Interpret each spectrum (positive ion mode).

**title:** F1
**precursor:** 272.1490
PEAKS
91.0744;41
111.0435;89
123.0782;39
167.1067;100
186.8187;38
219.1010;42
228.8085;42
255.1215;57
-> Ion C13H22NO5+, likely [M+NH4]+ of C13H18O5; structure open. A better scan would help confirm this. (p = 0.86). tR 27.9 min. Energy setting: 30.
Peak assignments: 91.0744: C4H11O2+; 111.0435: C6H7O2+; 167.1067: C10H15O2+; 219.1010: C13H15O3+ (2 H2O + NH3 lost); 255.1215: C13H19O5+ (NH3 lost)

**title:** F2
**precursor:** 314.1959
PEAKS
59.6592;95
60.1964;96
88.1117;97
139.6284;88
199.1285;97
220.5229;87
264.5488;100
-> Tentative composition C16H28NO5+. Another ion of the same compound would help confirm this. Some main peaks are unassigned, so the spectrum may be mixed. tR 27.8 min. Energy setting: 30.

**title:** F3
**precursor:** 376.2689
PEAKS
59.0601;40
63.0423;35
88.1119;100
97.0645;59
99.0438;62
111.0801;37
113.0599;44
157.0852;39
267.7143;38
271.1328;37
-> Tentative composition C19H38NO6+. (p = 0.51) The spectrum may be mixed. tR 27.8 min. Energy setting: 30.
Peak assignments: 88.1119: C5H14N+; 97.0645: C6H9O+; 99.0438: C5H7O2+; 111.0801: C7H11O+; 113.0599: C6H9O2+; 157.0852: C8H13O3+

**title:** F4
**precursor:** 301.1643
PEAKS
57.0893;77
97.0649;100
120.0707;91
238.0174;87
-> Tentative composition C15H25O6+. Another ion of the same compound would help confirm this. Some main peaks are unassigned, so the spectrum may be mixed. tR 27.8 min. Energy setting: 30.

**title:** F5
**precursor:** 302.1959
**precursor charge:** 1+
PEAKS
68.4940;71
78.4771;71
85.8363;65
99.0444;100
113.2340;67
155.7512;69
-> Tentative composition C15H28NO5+. A better scan would help confirm this. Some main peaks are unassigned, so the spectrum may be mixed. tR 27.8 min. Energy setting: 30.

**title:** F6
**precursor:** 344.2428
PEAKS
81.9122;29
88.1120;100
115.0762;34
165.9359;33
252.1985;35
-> Tentative composition C18H34NO5+. The spectrum may be mixed. tR 27.9 min. Energy setting: 30.

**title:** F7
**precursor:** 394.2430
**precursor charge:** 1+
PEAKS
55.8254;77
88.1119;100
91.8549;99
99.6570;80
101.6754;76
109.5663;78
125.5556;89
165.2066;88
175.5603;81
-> Tentative composition C18H36NO8+. Another ion of the same compound would help confirm this. Some main peaks are unassigned, so the spectrum may be mixed. tR 27.8 min. Energy setting: 30.

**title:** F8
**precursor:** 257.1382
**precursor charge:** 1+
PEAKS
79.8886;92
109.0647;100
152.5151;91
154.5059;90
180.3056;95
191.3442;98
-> Tentative composition C13H21O5+. Another ion of the same compound would help confirm this. Some main peaks are unassigned, so the spectrum may be mixed. The spectrum may be mixed. tR 27.9 min. Energy setting: 30.

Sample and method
Organism: Caenorhabditis elegans
Instrument: Thermo Orbitrap ID-X Tribrid
Medium: NGM plates with OP50, 51 mM NaCl
Material: whole worms (day 1 adults)
Method: positive mode lipidomics, C18
Genotype: wild type
Time: day 1 adult
This injection: sample source: C.Elegans tissue
Study: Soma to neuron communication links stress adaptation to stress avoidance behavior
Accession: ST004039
